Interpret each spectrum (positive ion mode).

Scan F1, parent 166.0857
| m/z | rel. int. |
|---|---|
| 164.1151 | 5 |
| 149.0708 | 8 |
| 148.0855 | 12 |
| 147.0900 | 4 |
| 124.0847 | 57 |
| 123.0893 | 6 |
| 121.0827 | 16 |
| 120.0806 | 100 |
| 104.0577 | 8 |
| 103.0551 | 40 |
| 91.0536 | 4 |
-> Likely Phenylalanine, NC(Cc1ccccc1)C(=O)O (C9H11NO2, [M+H]+). Estimated probability 0.87. tR 0.5 min.
Fragment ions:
91.0536: C7H7+ benzyl/tropylium
103.0551: C8H7+
120.0806: C8H10N+ phenylalanine immonium
Ranked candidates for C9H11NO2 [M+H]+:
Phenylalanine, NC(Cc1ccccc1)C(=O)O, p=87%
something else, p=13%

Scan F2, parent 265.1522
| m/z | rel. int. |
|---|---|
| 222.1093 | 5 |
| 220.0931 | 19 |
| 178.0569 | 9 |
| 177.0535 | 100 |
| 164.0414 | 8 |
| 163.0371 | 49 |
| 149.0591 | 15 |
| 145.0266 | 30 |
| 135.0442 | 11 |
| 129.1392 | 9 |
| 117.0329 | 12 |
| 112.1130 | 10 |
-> Tentatively COc1ccc(C=CC(=O)NCCCCN)cc1O (C14H20N2O3, [M+H]+). Class: Cinnamic acids and derivatives. Estimated probability 0.66. tR 2.1 min.
Fragment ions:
112.1130: C7H14N+
117.0329: C8H5O+
129.1392: C7H17N2+
135.0442: C8H7O2+
149.0591: C9H9O2+
177.0535: C10H9O3+
Ranked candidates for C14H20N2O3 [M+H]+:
COc1ccc(C=CC(=O)NCCCCN)cc1O, p=66%
Feruloylputrescine, COc1cc(C=CC(=O)NCCCCN)ccc1O, p=16%
something else, p=18%

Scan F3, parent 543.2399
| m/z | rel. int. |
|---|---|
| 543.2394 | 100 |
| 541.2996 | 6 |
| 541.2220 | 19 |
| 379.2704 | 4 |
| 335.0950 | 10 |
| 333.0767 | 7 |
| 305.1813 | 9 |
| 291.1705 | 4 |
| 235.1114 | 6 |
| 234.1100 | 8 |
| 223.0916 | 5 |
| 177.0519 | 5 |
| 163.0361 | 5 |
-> Likely formula C24H40O12 ([M+Na]+, ion C24H40NaO12+). This scan alone may not settle the call. Estimated probability 0.90. tR 2.4 min.
Fragment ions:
163.0361: C7H8NaO3+
177.0519: C8H10NaO3+
235.1114: C17H15O+
333.0767: C11H18NaO10+
543.2394: C24H40NaO12+ precursor

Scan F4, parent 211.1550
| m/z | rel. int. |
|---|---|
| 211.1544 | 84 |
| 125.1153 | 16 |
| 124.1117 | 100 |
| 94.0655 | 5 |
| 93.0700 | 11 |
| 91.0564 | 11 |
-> Ion formula probably C10H19N4O+. Estimated probability 0.76. tR 2.6 min.
Fragment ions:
93.0700: C7H9+
94.0655: C6H8N+
124.1117: C8H14N+
211.1544: C10H19N4O+ precursor

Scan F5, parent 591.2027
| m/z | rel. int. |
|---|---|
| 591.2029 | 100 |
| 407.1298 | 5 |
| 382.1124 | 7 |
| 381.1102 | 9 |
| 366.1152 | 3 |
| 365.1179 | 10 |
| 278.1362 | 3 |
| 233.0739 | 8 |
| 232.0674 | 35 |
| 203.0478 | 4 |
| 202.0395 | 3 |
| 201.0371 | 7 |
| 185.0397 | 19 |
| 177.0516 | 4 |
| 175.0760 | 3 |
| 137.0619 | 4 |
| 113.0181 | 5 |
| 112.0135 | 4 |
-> The ion is C27H36NaO13+. tR 2.8 min.

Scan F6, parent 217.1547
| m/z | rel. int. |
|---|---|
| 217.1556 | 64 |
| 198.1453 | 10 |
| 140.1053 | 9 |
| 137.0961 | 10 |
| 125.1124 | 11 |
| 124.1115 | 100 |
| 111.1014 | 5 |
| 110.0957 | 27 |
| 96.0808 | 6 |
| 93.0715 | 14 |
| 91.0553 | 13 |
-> Candidate ion formulas, none certain: C10H21N2O3+ 0.52. Top candidate: [M+H]+ of C10H20N2O3. Under C10H21N2O3+: fragment formulas: 137.0961 C9H13O+, 124.1115 C8H14N+, 110.0957 C7H12N+, 96.0808 C6H10N+, 91.0553 C7H7+. tR 2.9 min.

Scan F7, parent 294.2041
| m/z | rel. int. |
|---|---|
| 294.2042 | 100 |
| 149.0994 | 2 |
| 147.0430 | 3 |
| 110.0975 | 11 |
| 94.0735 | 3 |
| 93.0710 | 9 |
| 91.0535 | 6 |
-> Small ions: 110.0975 C7H12N+, 93.0710 C7H9+. Candidate ion formulas, none certain: C17H28NO3+ 0.40. tR 2.9 min.

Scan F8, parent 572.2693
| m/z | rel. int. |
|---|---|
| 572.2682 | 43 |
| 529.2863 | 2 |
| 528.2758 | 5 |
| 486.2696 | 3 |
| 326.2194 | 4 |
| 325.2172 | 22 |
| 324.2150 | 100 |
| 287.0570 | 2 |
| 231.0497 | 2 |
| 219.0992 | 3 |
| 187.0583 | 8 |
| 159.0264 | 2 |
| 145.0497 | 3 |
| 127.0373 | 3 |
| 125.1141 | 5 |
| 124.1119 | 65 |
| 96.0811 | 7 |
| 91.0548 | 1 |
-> Small ions: 124.1119 C8H14N+, 96.0811 C6H10N+. tR 2.9 min.

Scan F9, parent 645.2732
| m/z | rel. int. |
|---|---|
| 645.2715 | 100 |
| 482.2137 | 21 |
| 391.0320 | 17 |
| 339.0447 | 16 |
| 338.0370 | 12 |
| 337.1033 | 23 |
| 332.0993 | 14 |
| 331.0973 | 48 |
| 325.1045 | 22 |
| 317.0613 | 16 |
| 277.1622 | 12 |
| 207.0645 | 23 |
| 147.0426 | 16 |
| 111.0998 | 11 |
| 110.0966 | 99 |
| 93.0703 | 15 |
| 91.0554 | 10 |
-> Small ions: 110.0966 C7H12N+, 93.0703 C7H9+, 91.0554 C7H7+. tR 3.0 min.

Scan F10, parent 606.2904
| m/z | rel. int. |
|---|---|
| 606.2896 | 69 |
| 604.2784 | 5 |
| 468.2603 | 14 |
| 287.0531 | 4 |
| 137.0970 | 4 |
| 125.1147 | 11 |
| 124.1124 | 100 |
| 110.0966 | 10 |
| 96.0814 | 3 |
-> Small ions: 124.1124 C8H14N+, 110.0966 C7H12N+. Candidate ion formulas, none certain: C31H44NO11+ 0.17. tR 3.2 min.

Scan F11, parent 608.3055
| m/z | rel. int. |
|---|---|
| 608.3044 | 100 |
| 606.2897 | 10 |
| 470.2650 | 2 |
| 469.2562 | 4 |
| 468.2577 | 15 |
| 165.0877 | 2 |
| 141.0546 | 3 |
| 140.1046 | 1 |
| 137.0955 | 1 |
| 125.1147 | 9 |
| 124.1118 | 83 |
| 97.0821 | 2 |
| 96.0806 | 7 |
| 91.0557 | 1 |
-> Small ions: 124.1118 C8H14N+, 96.0806 C6H10N+. tR 3.2 min.

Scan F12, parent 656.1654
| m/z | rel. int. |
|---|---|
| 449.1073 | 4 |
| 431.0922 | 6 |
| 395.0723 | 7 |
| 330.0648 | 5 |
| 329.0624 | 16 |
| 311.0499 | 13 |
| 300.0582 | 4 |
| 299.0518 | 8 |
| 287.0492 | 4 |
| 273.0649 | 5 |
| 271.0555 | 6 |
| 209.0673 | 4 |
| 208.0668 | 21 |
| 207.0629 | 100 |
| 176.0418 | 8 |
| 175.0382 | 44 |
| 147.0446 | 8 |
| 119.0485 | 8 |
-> Ion formula probably C32H31O15+. What was isolated is the M+1 isotope of that ion. tR 3.3 min.

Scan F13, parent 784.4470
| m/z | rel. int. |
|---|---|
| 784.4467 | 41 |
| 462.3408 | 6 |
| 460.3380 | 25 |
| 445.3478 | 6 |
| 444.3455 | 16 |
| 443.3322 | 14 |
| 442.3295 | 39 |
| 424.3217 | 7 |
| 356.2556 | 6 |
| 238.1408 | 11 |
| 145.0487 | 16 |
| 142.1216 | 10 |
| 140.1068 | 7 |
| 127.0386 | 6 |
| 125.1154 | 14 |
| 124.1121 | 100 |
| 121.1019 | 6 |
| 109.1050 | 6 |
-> Precursor loses C12H20O10 to 460.3380. Small ions: 124.1121 C8H14N+, 121.1019 C9H13+. tR 3.5 min.

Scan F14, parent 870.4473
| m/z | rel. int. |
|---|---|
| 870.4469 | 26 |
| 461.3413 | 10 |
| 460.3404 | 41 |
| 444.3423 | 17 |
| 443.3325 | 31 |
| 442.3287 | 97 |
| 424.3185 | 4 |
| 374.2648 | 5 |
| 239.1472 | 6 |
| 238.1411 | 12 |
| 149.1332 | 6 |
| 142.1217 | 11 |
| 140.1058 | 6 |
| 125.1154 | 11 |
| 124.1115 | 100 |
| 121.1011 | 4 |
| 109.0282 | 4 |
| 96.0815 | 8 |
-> Small ions: 149.1332 C11H17+, 124.1115 C8H14N+, 96.0815 C6H10N+. tR 3.7 min.

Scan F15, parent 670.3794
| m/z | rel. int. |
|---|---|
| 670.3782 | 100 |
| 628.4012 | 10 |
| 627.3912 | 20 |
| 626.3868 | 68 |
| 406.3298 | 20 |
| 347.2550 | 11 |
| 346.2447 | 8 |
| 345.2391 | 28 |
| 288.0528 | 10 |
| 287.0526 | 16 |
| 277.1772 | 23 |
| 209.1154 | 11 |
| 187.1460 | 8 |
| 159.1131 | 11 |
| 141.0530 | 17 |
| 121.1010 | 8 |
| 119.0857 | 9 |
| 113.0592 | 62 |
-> Precursor loses CO2 to 626.3868. Small ions: 121.1010 C9H13+, 119.0857 C9H11+. tR 3.8 min.

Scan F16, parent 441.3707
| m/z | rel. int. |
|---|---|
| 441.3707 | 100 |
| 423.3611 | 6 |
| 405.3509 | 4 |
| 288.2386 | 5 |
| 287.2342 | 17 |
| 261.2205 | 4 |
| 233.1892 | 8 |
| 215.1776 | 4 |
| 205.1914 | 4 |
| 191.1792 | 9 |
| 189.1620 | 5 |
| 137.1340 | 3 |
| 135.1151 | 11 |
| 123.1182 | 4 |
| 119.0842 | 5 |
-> Tentatively 11-oxo-alpha-amyrin, CC1CCC2(C)CCC3(C)C(=CC(=O)C4C5(C)CCC(O)C(C)(C)C5CCC43C)C2C1C or a related isomer (C30H48O2, [M+H]+). Class: Prenol lipids. Estimated probability 0.56. tR 8.2 min.
Fragment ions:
119.0842: C9H11+
189.1620: C14H21+
191.1792: C14H23+
215.1776: C16H23+
233.1892: C16H25O+
261.2205: C18H29O+
287.2342: C20H31O+
405.3509: C30H45+
423.3611: C30H47O+
441.3707: C30H49O2+ precursor
Ranked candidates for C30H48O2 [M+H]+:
11-oxo-alpha-amyrin, CC1CCC2(C)CCC3(C)C(=CC(=O)C4C5(C)CCC(O)C(C)(C)C5CCC43C)C2C1C, p=34%
11-oxo-beta-amyrin, CC1(C)CCC2(C)CCC3(C)C(=CC(=O)C4C5(C)CCC(O)C(C)(C)C5CCC43C)C2C1, p=30%
something else, p=36%

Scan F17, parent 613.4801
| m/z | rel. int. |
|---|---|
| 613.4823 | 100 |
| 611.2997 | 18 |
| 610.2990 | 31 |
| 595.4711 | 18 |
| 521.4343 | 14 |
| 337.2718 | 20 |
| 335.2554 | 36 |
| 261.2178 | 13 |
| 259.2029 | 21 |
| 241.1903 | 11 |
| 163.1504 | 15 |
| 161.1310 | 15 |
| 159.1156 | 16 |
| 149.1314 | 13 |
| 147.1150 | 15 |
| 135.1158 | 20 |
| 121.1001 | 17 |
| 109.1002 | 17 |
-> Likely formula C39H64O5 ([M+H]+, ion C39H65O5+). Class: Glycerolipids. Estimated probability 0.92. tR 8.3 min.
Fragment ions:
109.1002: C8H13+
121.1001: C9H13+
135.1158: C10H15+
149.1314: C11H17+
159.1156: C12H15+
161.1310: C12H17+
335.2554: C21H35O3+
337.2718: C21H37O3+
521.4343: C36H57O2+
595.4711: C39H63O4+
613.4823: C39H65O5+ precursor

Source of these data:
Organism or sample type: Capsicum annuum
Instrument: maXis
Preparation in this study: Tissue extracted in 2:2:1 ethyl acetate:methanol:water with bead beating, dried, resuspended in 9:1 methanol:water; C18 Kinetex UHPLC, water/acetonitrile formic acid gradient, Bruker maXis QTOF ESI positive DDA.
Material: stem
Method: maXis QTOF, C18, positive mode
Data set: 3D Nightshade MaXis
